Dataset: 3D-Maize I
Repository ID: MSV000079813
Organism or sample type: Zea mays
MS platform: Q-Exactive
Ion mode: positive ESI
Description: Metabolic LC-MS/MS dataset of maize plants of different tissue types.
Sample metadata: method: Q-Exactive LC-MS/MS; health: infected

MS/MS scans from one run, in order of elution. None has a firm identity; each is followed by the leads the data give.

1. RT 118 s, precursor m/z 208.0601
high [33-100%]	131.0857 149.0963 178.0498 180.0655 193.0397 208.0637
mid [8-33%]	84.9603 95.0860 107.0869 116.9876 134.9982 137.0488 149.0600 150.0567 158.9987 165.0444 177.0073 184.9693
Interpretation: Losses from the precursor: CO to 180.0655, CH2O to 178.0498.

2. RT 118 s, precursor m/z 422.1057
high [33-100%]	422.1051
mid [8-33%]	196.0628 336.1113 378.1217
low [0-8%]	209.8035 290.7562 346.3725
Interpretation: The ion is C17H21NNaO10+. This scan alone may not settle the call.

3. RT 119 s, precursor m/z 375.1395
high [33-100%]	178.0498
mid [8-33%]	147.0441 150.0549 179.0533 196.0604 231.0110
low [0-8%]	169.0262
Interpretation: Likely HMBOA + O-Hex, COc1ccc2c(c1)OC(OC1OC(CO)C(O)C(O)C1O)C(=O)N2 or a close isomer (C15H19NO9, [M+NH4]+). (p = 0.70).
Candidates for C15H19NO9 [M+NH4]+, with the chance of each: HMBOA + O-Hex, COc1ccc2c(c1)OC(OC1OC(CO)C(O)C(O)C1O)C(=O)N2 70%; CON1C(=O)C(OC2OC(CO)C(O)C(O)C2O)Oc2ccccc21 5%; COc1ccc2c(c1)OC(C1OC(CO)C(O)C(O)C1O)C(=O)N2O 4%; not listed 21%
Peaks: 147.0441: C9H7O2+; 150.0549: C8H8NO2+; 178.0498: C9H8NO3+ (loss of C6H15NO6); 196.0604: C9H10NO4+ (loss of C6H13NO5)

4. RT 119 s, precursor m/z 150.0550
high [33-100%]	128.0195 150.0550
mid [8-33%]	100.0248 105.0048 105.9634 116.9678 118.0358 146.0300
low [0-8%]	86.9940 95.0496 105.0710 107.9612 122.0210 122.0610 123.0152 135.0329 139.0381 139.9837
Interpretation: Best ion formula, uncertain: C8H8NO2+. This scan alone may not settle the call. Some main peaks are unassigned, so the spectrum may be mixed.

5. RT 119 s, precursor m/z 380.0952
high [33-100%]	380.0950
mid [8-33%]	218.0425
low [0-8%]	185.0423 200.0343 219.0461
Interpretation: Likely HMBOA + O-Hex, COc1ccc2c(c1)OC(OC1OC(CO)C(O)C(O)C1O)C(=O)N2 or a close isomer (C15H19NO9, [M+Na]+). (p = 0.70).
Candidates for C15H19NO9 [M+Na]+, with the chance of each: HMBOA + O-Hex, COc1ccc2c(c1)OC(OC1OC(CO)C(O)C(O)C1O)C(=O)N2 70%; cyclo-dopa 5-O-glucoside, O=C(O)C1Cc2cc(OC3OC(CO)C(O)C(O)C3O)c(O)cc2N1 8%; O=C1Nc2ccc(CO)cc2OC1OC1OC(CO)C(O)C(O)C1O 3%; not listed 19%
Peaks: 185.0423: C6H10NaO5+ (loss of C9H9NO4); 200.0343: C11H6NO3+ (loss of C4H13NaO6); 218.0425: C9H9NNaO4+ (loss of C6H10O5); 380.0950: C15H19NNaO9+ (precursor)

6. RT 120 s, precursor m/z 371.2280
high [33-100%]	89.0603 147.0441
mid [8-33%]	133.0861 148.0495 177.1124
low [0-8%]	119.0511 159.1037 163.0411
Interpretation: [M+H]+ of C16H34O9; best candidate, uncertain: Octaethylene glycol, OCCOCCOCCOCCOCCOCCOCCOCCO. (p = 0.61).
Candidates for C16H34O9 [M+H]+, with the chance of each: Octaethylene glycol, OCCOCCOCCOCCOCCOCCOCCOCCO 61%; not listed 39%
Peaks: 89.0603: C4H9O2+; 133.0861: C6H13O3+; 147.0441: C9H7O2+; 177.1124: C8H17O4+ (loss of C8H18O5)

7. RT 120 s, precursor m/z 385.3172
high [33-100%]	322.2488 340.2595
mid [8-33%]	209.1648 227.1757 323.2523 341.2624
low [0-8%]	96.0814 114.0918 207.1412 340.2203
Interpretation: Candidate ion formulas, none certain: C20H41N4O3+ (score 0.25, explains 52%). Losses from the precursor: C2H7N to 340.2595. By mass alone: 114.0918 C6H12NO+, 96.0814 C6H10N+.

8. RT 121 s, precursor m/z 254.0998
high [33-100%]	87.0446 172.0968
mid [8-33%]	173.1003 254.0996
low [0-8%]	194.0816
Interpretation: [M+Na]+ of C10H17NO5; best candidate, uncertain: 2-[acetyl(2-acetyloxyethyl)amino]ethyl acetate, CC(=O)OCCN(CCOC(C)=O)C(C)=O. (p = 0.65).
Candidates for C10H17NO5 [M+Na]+, with the chance of each: 2-[acetyl(2-acetyloxyethyl)amino]ethyl acetate, CC(=O)OCCN(CCOC(C)=O)C(C)=O 65%; not listed 35%
Peaks: 87.0446: C4H7O2+ (loss of C6H10NNaO3); 172.0968: C8H14NO3+ (loss of C2H3NaO2); 194.0816: C10H12NO3+ (loss of H5NaO2); 254.0996: C10H17NNaO5+ (precursor)

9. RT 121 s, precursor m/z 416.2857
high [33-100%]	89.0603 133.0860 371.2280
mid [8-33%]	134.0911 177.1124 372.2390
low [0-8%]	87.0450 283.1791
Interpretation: Likely formula C18H38O9 ([M+NH4]+, ion C18H42NO9+). (p = 0.84).
Candidates for C18H38O9 [M+NH4]+, with the chance of each: 3,6,9,12,15,18,21,24-octaoxahexacosan-1-ol, CCOCCOCCOCCOCCOCCOCCOCCOCCO 41%; not listed 59%
Peaks: 87.0450: C4H7O2+; 89.0603: C4H9O2+; 133.0860: C6H13O3+; 177.1124: C8H17O4+; 371.2280: C16H35O9+ (loss of C2H7N)

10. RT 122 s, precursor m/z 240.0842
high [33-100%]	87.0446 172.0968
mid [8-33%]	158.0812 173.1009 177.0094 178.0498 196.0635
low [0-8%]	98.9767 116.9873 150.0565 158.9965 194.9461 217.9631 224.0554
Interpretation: Likely formula C9H15NO5 ([M+Na]+, ion C9H15NNaO5+). Another ion of the same compound would help confirm this. (p = 0.76).
Peaks: 87.0446: C4H7O2+ (loss of C5H8NNaO3); 158.0812: C7H12NO3+ (loss of C2H3NaO2); 172.0968: C8H14NO3+ (loss of CHNaO2)

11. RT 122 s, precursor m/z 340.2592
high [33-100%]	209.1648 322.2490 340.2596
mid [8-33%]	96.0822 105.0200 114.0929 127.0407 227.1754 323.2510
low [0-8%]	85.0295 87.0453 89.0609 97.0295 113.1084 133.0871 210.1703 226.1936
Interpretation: [M+H]+ of C18H33N3O3, probably O=C1CCCCCNC(=O)CCCCCNC(=O)CCCCCN1. This scan alone may not settle the call. (p = 0.71).
Candidates for C18H33N3O3 [M+H]+, with the chance of each: O=C1CCCCCNC(=O)CCCCCNC(=O)CCCCCN1 71%; not listed 29%
Peaks: 85.0295: C4H5O2+; 87.0453: C4H7O2+; 97.0295: C5H5O2+; 113.1084: C6H13N2+; 209.1648: C12H21N2O+ (loss of C6H13NO2); 227.1754: C12H23N2O2+ (loss of C6H11NO); 322.2490: C18H32N3O2+ (loss of H2O); 340.2596: C18H34N3O3+ (precursor)

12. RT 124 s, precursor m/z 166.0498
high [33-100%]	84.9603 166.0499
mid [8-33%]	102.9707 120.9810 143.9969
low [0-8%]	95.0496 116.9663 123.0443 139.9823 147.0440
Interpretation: Likely calcium adduct ion: CaC2H12N3O3+. (p = 0.59)

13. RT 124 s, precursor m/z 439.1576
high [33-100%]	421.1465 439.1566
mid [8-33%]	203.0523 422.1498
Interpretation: Best ion formula, uncertain: C19H28NaO10+. (p = 0.65).
Peaks: 203.0523: C6H12NaO6+; 421.1465: C19H26NaO9+ (loss of H2O); 439.1566: C19H28NaO10+ (precursor)

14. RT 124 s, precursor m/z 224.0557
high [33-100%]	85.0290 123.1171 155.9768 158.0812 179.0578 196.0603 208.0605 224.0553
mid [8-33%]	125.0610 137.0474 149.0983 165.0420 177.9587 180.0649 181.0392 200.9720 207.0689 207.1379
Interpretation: The ion is C10H10NO5+. This scan alone may not settle the call.

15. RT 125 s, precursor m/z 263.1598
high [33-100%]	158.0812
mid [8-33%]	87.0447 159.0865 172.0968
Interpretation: Best ion formula, uncertain: C11H23N2O5+. (p = 0.80).
Candidates, with the chance of each: NCCOCCOCCNC(=O)CCCC(=O)O as [M+H]+ 6%; 2-(butanoylamino)-5-ethoxy-5-oxopentanoic acid, CCCC(=O)NC(CCC(=O)OCC)C(=O)O as [M+NH4]+ 6%; not listed 88%
Peaks: 87.0447: C4H7O2+ (loss of C7H16N2O3); 158.0812: C7H12NO3+ (loss of C4H11NO2); 172.0968: C8H14NO3+ (loss of C3H9NO2)
